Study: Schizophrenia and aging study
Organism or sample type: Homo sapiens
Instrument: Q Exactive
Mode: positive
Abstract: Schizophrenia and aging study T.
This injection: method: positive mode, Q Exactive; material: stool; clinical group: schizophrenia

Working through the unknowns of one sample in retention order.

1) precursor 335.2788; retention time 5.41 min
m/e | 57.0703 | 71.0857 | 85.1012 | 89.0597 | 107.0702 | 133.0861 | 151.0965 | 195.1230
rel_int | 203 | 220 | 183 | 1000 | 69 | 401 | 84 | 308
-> [M+H]+ of C18H38O5; a weak lead is 2-[2-[2-(2-decoxyethoxy)ethoxy]ethoxy]ethanol, CCCCCCCCCCOCCOCCOCCOCCO or something close to it. Likely class: Organooxygen compounds. Estimated probability 0.68.
Possible structures for C18H38O5 [M+H]+ (probability): 2-[2-[2-(2-decoxyethoxy)ethoxy]ethoxy]ethanol, CCCCCCCCCCOCCOCCOCCOCCO (0.68); not listed (0.32)
Assigned peaks: 57.0703 = C4H9+; 71.0857 = C5H11+; 85.1012 = C6H13+; 107.0702 = C4H11O3+; 151.0965 = C6H15O4+; 195.1230 = C8H19O5+

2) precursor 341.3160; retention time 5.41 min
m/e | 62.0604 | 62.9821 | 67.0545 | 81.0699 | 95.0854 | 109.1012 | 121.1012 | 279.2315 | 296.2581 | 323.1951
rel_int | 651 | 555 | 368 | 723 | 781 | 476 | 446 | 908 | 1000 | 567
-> Best ion formula, uncertain: C20H41N2O2+. Estimated probability 0.66.
Assigned peaks: 62.0604 = C2H8NO+; 67.0545 = C5H7+; 81.0699 = C6H9+; 95.0854 = C7H11+; 109.1012 = C8H13+; 121.1012 = C9H13+; 296.2581 = C18H34NO2+ loss of C2H7N

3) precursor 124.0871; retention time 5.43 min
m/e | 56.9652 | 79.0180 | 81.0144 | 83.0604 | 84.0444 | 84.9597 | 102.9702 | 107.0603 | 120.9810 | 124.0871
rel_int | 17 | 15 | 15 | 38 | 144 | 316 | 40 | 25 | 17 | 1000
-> Best ion formula, uncertain: C6H10N3+. The call may need more than this one scan.

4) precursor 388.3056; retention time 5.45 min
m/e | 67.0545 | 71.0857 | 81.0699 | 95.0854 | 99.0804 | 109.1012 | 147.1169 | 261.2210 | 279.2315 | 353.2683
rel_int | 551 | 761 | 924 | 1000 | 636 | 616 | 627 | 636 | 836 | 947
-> Ion C21H42NO5+, likely [M+NH4]+ of C21H38O5; structure open. Estimated probability 0.99.
Assigned peaks: 67.0545 = C5H7+; 71.0857 = C5H11+; 81.0699 = C6H9+; 95.0854 = C7H11+; 99.0804 = C6H11O+; 109.1012 = C8H13+; 147.1169 = C11H15+; 261.2210 = C18H29O+; 279.2315 = C18H31O2+; 353.2683 = C21H37O4+ loss of H2O + NH3

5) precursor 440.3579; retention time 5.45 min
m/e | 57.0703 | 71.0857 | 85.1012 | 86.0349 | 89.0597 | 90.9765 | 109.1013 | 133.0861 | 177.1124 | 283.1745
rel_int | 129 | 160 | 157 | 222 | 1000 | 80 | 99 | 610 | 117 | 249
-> Best ion formula, uncertain: C22H50NO7+. Estimated probability 0.58.
Possible structures for C22H46O7 [M+NH4]+ (probability): CCCCCCCCCCOCCOCCOCCOCCOCCOCCO (0.39); not listed (0.61)
Assigned peaks: 57.0703 = C4H9+; 71.0857 = C5H11+; 85.1012 = C6H13+; 89.0597 = C4H9O2+; 109.1013 = C8H13+; 133.0861 = C6H13O3+; 177.1124 = C8H17O4+; 283.1745 = C12H27O7+

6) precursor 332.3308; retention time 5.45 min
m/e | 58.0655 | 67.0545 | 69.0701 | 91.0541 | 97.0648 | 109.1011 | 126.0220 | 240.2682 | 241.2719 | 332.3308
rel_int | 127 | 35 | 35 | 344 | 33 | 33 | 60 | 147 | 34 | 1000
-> [M]+ of C23H42N; probably Benzyl-dimethyl-tetradecylammonium, CCCCCCCCCCCCCC[N+](C)(C)Cc1ccccc1 or a near isomer. Likely class: Benzene and substituted derivatives. Estimated probability 0.87.
Possible structures for C23H42N [M]+ (probability): Benzyl-dimethyl-tetradecylammonium, CCCCCCCCCCCCCC[N+](C)(C)Cc1ccccc1 (0.87); not listed (0.13)
Assigned peaks: 58.0655 = C3H8N+; 67.0545 = C5H7+; 69.0701 = C5H9+; 91.0541 = C7H7+; 109.1011 = C8H13+; 240.2682 = C16H34N+ loss of C7H8; 332.3308 = precursor

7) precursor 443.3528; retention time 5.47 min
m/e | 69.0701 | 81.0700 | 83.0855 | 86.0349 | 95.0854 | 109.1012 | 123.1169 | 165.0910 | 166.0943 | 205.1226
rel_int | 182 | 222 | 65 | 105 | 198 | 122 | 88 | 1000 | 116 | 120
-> Ion C29H47O3+, likely [M+H]+ of C29H46O3; structure open. A better scan would help confirm this. Estimated probability 0.70.
Possible structures for C29H46O3 [M+H]+ (probability): CC(C)=CCCC(C)=CCCC(C)=CCCC(C)(O)CCc1c(C)c(O)c(C)c(C)c1O (0.15); CC(C)=CCCC(C)=CCCC(C)=CCCC(C)(O)CCc1c(C)c(C)c(C)c(O)c1O (0.04); CC(C)=CCCC(C)=CCCC(C)=CCCC(C)(O)CCc1c(C)c(C)c(O)c(O)c1C (0.04); not listed (0.77)
Assigned peaks: 69.0701 = C5H9+; 81.0700 = C6H9+; 83.0855 = C6H11+; 95.0854 = C7H11+; 109.1012 = C8H13+; 123.1169 = C9H15+; 165.0910 = C10H13O2+; 205.1226 = C13H17O2+

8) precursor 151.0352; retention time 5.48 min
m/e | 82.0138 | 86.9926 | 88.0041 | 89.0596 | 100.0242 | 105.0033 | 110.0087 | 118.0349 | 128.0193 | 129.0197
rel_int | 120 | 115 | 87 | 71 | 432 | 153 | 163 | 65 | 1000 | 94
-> Likely magnesium adduct ion: MgC5H7N2O2+. Estimated probability 0.79.

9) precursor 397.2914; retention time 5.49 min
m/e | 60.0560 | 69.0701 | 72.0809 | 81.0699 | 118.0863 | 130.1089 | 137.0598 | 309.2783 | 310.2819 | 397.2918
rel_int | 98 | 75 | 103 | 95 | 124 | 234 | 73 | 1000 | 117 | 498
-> A weak lead: MG 18:0;O, C21H42O5, [M+Na]+. Another ion of the same compound would help confirm this. Estimated probability 0.55.
Assigned peaks: 69.0701 = C5H9+; 81.0699 = C6H9+; 137.0598 = C8H9O2+; 309.2783 = C20H37O2+ loss of CH5NaO3; 397.2918 = precursor

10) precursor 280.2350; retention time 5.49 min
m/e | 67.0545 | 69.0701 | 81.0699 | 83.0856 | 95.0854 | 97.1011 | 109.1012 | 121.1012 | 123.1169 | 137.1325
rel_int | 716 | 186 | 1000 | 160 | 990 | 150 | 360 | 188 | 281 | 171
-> The ion is C18H31O2+. Likely class: Fatty Acyls. What was isolated is the M+1 isotope of that ion. Estimated probability 0.98.

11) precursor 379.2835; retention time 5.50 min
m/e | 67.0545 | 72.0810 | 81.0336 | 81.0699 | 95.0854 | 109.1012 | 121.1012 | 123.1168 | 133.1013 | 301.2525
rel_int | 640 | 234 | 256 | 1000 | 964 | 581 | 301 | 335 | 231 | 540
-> Ion C23H39O4+, likely [M+H]+ of C23H38O4; structure open. Estimated probability 0.82.
Possible structures for C23H38O4 [M+H]+ (probability): Persenone A, CCCCCC=CCC=CCCCCCC=CC(=O)CC(O)COC(C)=O (0.18); not listed (0.82)
Assigned peaks: 67.0545 = C5H7+; 81.0336 = C5H5O+; 81.0699 = C6H9+; 95.0854 = C7H11+; 109.1012 = C8H13+; 121.1012 = C9H13+; 123.1168 = C9H15+; 133.1013 = C10H13+; 301.2525 = C21H33O+ loss of C2H6O3

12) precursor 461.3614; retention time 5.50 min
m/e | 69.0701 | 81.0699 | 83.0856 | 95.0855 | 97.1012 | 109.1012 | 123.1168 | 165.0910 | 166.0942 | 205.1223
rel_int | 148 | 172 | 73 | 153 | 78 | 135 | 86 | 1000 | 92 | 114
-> [M+H]+ of C29H48O4; a weak lead is 13'-carboxy-alpha-tocopherol, Cc1c(C)c2c(c(C)c1O)CCC(C)(CCCC(C)CCCC(C)CCCC(C)C(=O)O)O2 or something close to it. Likely class: Prenol lipids. Estimated probability 0.53.
Possible structures for C29H48O4 [M+H]+ (probability): 13'-carboxy-alpha-tocopherol, Cc1c(C)c2c(c(C)c1O)CCC(C)(CCCC(C)CCCC(C)CCCC(C)C(=O)O)O2 (0.53); not listed (0.47)
Assigned peaks: 69.0701 = C5H9+; 81.0699 = C6H9+; 83.0856 = C6H11+; 95.0855 = C7H11+; 97.1012 = C7H13+; 109.1012 = C8H13+; 123.1168 = C9H15+; 165.0910 = C10H13O2+; 205.1223 = C13H17O2+

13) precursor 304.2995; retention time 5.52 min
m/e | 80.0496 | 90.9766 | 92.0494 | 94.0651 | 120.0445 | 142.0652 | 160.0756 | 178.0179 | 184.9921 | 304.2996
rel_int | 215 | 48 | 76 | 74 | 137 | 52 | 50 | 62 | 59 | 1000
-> [M]+ of C21H38N; a weak lead is Cetylpyridinium, CCCCCCCCCCCCCCCC[n+]1ccccc1 or something close to it.

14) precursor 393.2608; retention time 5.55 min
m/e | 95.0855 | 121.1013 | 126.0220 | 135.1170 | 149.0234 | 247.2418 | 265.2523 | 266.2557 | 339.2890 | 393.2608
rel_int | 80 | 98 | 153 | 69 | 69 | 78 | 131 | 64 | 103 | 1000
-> The ion is C21H38NaO5+. Another ion of the same compound would help confirm this. Estimated probability 0.94.
Assigned peaks: 95.0855 = C7H11+; 121.1013 = C9H13+; 135.1170 = C10H15+; 247.2418 = C18H31+; 265.2523 = C18H33O+; 393.2608 = precursor

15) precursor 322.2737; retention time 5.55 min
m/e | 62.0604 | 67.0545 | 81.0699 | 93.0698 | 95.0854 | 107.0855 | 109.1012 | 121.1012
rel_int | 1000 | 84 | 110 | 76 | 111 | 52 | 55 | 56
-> A weak lead: NAE 18:3, C20H35NO2, [M+H]+. Estimated probability 0.98.
Assigned peaks: 62.0604 = C2H8NO+; 67.0545 = C5H7+; 81.0699 = C6H9+; 93.0698 = C7H9+; 95.0854 = C7H11+; 107.0855 = C8H11+; 109.1012 = C8H13+; 121.1012 = C9H13+

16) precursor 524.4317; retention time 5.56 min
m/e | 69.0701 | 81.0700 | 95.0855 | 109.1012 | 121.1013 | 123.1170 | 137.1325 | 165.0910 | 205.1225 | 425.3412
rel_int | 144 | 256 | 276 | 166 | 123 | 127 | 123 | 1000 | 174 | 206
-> Ion C31H58NO5+, likely [M+NH4]+ of C31H54O5; structure open. Estimated probability 0.78.
Assigned peaks: 69.0701 = C5H9+; 81.0700 = C6H9+; 95.0855 = C7H11+; 109.1012 = C8H13+; 121.1013 = C9H13+; 123.1170 = C9H15+; 137.1325 = C10H17+; 165.0910 = C10H13O2+; 205.1225 = C13H17O2+; 425.3412 = C29H45O2+ loss of C2H13NO3

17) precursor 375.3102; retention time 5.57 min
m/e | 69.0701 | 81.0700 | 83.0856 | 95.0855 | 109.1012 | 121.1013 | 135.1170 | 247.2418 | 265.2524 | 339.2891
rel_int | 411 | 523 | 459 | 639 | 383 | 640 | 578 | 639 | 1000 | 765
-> Probably MG 18:0;O, C21H42O5, as [M+H]+. Estimated probability 0.87.
Assigned peaks: 69.0701 = C5H9+; 81.0700 = C6H9+; 83.0856 = C6H11+; 95.0855 = C7H11+; 109.1012 = C8H13+; 121.1013 = C9H13+; 135.1170 = C10H15+; 247.2418 = C18H31+; 265.2524 = C18H33O+; 339.2891 = C21H39O3+ loss of 2 H2O

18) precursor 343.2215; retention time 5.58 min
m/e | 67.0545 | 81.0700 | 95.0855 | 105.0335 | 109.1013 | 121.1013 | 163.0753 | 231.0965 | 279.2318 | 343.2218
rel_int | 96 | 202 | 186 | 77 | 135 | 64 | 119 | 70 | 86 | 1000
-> Formula candidates: C17H31N2O5+, score 0.10. Small ions: 121.1013 C9H13+, 109.1013 C8H13+, 95.0855 C7H11+, 81.0700 C6H9+, 67.0545 C5H7+.

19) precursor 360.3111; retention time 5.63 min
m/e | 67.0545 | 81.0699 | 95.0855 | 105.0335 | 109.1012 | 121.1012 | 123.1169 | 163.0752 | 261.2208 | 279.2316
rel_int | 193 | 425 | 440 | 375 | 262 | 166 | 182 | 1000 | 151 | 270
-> Best ion formula, uncertain: C20H42NO4+. Estimated probability 0.59.
Assigned peaks: 67.0545 = C5H7+; 81.0699 = C6H9+; 95.0855 = C7H11+; 105.0335 = C7H5O+; 109.1012 = C8H13+; 121.1012 = C9H13+; 123.1169 = C9H15+; 261.2208 = C18H29O+ loss of C2H13NO3; 279.2316 = C18H31O2+ loss of C2H11NO2

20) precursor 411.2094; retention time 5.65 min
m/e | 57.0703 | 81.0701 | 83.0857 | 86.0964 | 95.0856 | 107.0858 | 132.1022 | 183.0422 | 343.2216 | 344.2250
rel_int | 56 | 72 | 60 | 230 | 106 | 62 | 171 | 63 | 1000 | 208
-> Small ions: 132.1022 C6H14NO2+, 107.0858 C8H11+, 95.0856 C7H11+, 86.0964 C5H12N+, 83.0857 C6H11+, 81.0701 C6H9+, 57.0703 C4H9+. Possible markers: 86.0964 (leucine or isoleucine immonium).

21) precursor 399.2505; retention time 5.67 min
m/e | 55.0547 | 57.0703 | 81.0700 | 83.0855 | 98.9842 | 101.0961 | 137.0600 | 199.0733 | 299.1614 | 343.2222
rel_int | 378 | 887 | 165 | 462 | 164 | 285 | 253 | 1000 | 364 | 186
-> [M+H]+ of C18H39O7P; probably Tri(butoxyethyl)phosphate, CCCCOCCOP(=O)(OCCOCCCC)OCCOCCCC or a near isomer. Estimated probability 0.88.
Possible structures for C18H39O7P [M+H]+ (probability): Tri(butoxyethyl)phosphate, CCCCOCCOP(=O)(OCCOCCCC)OCCOCCCC (0.44); tris[2-(2-methylpropoxy)ethyl] phosphate, CC(C)COCCOP(=O)(OCCOCC(C)C)OCCOCC(C)C (0.03); tris(2-butan-2-yloxyethyl) phosphate, CCC(C)OCCOP(=O)(OCCOC(C)CC)OCCOC(C)CC (0.03); not listed (0.50)
Assigned peaks: 55.0547 = C4H7+; 57.0703 = C4H9+; 81.0700 = C6H9+; 83.0855 = C6H11+; 98.9842 = H4O4P+; 101.0961 = C6H13O+; 137.0600 = C8H9O2+; 199.0733 = C6H16O5P+; 299.1614 = C12H28O6P+

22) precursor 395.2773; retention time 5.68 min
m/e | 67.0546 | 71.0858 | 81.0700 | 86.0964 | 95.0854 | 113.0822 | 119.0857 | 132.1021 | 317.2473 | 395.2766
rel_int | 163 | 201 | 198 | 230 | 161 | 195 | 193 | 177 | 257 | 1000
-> Small ions: 132.1021 C6H14NO2+, 119.0857 C9H11+, 113.0822 C4H9N4+, 95.0854 C7H11+, 86.0964 C5H12N+, 81.0700 C6H9+, 71.0858 C5H11+, 67.0546 C5H7+. Possible markers: 86.0964 (leucine or isoleucine immonium).

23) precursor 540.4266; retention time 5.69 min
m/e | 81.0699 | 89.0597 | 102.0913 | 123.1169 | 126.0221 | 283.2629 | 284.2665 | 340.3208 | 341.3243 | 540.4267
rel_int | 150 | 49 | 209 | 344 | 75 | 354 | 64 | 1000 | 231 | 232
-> Ion C31H58NO6+, likely [M+H]+ of C31H57NO6; structure open. Likely class: Fatty Acyls. Estimated probability 0.78.
Possible structures for C31H57NO6 [M+H]+ (probability): CCCCCCCCCCCCCCCC(=O)OCCN1C(C)(C)CC(OC(=O)CCC(=O)O)CC1(C)C (in silico) (0.23); not listed (0.77)
Assigned peaks: 81.0699 = C6H9+; 102.0913 = C5H12NO+; 123.1169 = C9H15+; 283.2629 = C18H35O2+; 340.3208 = C21H42NO2+; 540.4267 = precursor

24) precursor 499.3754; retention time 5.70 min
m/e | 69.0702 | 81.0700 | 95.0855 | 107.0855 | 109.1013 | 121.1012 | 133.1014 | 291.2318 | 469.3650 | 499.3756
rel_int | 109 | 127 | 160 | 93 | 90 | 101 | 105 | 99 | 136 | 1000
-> Best ion formula, uncertain: C30H52NaO4+. Estimated probability 0.59.
Assigned peaks: 69.0702 = C5H9+; 81.0700 = C6H9+; 95.0855 = C7H11+; 107.0855 = C8H11+; 109.1013 = C8H13+; 121.1012 = C9H13+; 133.1014 = C10H13+; 291.2318 = C19H31O2+; 469.3650 = C29H50NaO3+ loss of CH2O; 499.3756 = precursor

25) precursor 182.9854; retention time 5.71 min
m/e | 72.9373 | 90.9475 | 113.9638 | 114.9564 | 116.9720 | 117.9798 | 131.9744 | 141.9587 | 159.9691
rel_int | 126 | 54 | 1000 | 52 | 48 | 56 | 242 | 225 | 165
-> Likely inorganic or metal-containing ion. Estimated probability 0.80.

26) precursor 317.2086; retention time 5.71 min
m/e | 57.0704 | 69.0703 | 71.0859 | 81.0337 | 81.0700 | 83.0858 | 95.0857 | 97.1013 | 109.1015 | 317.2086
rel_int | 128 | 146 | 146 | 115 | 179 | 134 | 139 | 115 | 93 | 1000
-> Ion C18H30NaO3+, likely [M+Na]+ of C18H30O3; structure open. Estimated probability 0.83.
Assigned peaks: 57.0704 = C4H9+; 69.0703 = C5H9+; 71.0859 = C5H11+; 81.0337 = C5H5O+; 81.0700 = C6H9+; 83.0858 = C6H11+; 95.0857 = C7H11+; 97.1013 = C7H13+; 109.1015 = C8H13+; 317.2086 = precursor

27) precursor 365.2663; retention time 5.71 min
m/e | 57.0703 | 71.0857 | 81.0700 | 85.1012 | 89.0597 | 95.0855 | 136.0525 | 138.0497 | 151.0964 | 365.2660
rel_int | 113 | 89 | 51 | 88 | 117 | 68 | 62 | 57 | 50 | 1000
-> Small ions: 151.0964 C6H15O4+, 95.0855 C7H11+, 89.0597 C4H9O2+, 85.1012 C6H13+, 81.0700 C6H9+, 71.0857 C5H11+, 57.0703 C4H9+. Possible markers: 89.0597 (polyethylene glycol unit).

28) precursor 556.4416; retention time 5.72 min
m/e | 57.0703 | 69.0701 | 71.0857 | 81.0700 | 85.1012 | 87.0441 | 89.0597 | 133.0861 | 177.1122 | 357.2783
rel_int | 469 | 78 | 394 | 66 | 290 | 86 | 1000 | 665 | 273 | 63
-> [M+NH4]+ of C28H58O9; probably Octaethylene glycol monododecyl ether, CCCCCCCCCCCCOCCOCCOCCOCCOCCOCCOCCOCCO or a near isomer. Likely class: Organooxygen compounds. Estimated probability 0.72.
Possible structures for C28H58O9 [M+NH4]+ (probability): Octaethylene glycol monododecyl ether, CCCCCCCCCCCCOCCOCCOCCOCCOCCOCCOCCOCCO (0.72); not listed (0.28)
Assigned peaks: 57.0703 = C4H9+; 69.0701 = C5H9+; 71.0857 = C5H11+; 81.0700 = C6H9+; 85.1012 = C6H13+; 87.0441 = C4H7O2+; 89.0597 = C4H9O2+; 133.0861 = C6H13O3+; 177.1122 = C8H17O4+

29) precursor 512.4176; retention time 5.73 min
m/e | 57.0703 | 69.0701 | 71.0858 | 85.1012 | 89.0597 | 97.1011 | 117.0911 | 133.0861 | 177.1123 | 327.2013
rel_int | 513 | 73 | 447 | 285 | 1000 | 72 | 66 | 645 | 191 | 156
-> [M+NH4]+ of C26H54O8; a weak lead is Dodecylheptaglycol, CCCCCCCCCCCCOCCOCCOCCOCCOCCOCCOCCO or something close to it. Likely class: Organooxygen compounds. Estimated probability 0.53.
Possible structures for C26H54O8 [M+NH4]+ (probability): Dodecylheptaglycol, CCCCCCCCCCCCOCCOCCOCCOCCOCCOCCOCCO (0.53); not listed (0.47)
Assigned peaks: 57.0703 = C4H9+; 69.0701 = C5H9+; 71.0858 = C5H11+; 85.1012 = C6H13+; 89.0597 = C4H9O2+; 97.1011 = C7H13+; 117.0911 = C6H13O2+; 133.0861 = C6H13O3+; 177.1123 = C8H17O4+; 327.2013 = C14H31O8+

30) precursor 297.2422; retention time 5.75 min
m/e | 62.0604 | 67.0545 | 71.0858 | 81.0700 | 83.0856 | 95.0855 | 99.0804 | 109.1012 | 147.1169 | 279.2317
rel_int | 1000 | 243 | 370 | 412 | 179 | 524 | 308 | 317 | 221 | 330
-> The ion is C18H33O3+. Estimated probability 1.00.
Assigned peaks: 67.0545 = C5H7+; 71.0858 = C5H11+; 81.0700 = C6H9+; 83.0856 = C6H11+; 95.0855 = C7H11+; 99.0804 = C6H11O+; 109.1012 = C8H13+; 147.1169 = C11H15+; 279.2317 = C18H31O2+ loss of H2O

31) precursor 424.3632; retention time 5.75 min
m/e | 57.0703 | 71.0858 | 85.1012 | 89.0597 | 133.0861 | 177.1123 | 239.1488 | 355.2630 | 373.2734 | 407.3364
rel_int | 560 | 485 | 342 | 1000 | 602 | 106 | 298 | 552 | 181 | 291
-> [M+NH4]+ of C22H46O6; probably Laureth-5, CCCCCCCCCCCCOCCOCCOCCOCCOCCO or a near isomer. Likely class: Organooxygen compounds. Estimated probability 0.74.
Possible structures for C22H46O6 [M+NH4]+ (probability): Laureth-5, CCCCCCCCCCCCOCCOCCOCCOCCOCCO (0.74); not listed (0.26)
Assigned peaks: 57.0703 = C4H9+; 71.0858 = C5H11+; 85.1012 = C6H13+; 239.1488 = C10H23O6+; 407.3364 = C22H47O6+ loss of NH3

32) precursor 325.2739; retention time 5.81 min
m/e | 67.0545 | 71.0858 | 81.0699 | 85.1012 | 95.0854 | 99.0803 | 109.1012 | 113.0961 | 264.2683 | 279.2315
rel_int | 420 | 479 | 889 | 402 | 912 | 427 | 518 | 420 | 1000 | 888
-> The ion is C20H37O3+. Estimated probability 0.99.
Assigned peaks: 67.0545 = C5H7+; 71.0858 = C5H11+; 81.0699 = C6H9+; 85.1012 = C6H13+; 95.0854 = C7H11+; 99.0803 = C6H11O+; 109.1012 = C8H13+; 113.0961 = C7H13O+; 279.2315 = C18H31O2+ loss of C2H6O

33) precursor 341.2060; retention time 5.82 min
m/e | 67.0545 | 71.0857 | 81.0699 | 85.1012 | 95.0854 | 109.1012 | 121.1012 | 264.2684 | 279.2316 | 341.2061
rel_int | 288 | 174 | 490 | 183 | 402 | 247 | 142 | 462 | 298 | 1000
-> Small ions: 121.1012 C9H13+, 109.1012 C8H13+, 95.0854 C7H11+, 85.1012 C6H13+, 81.0699 C6H9+, 71.0857 C5H11+, 67.0545 C5H7+.

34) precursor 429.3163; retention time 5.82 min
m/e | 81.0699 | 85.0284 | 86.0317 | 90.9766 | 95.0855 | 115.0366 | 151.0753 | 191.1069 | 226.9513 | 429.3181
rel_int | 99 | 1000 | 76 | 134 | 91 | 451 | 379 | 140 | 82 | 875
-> Small ions: 151.0753 C9H11O2+, 95.0855 C7H11+, 85.0284 C4H5O2+, 81.0699 C6H9+.
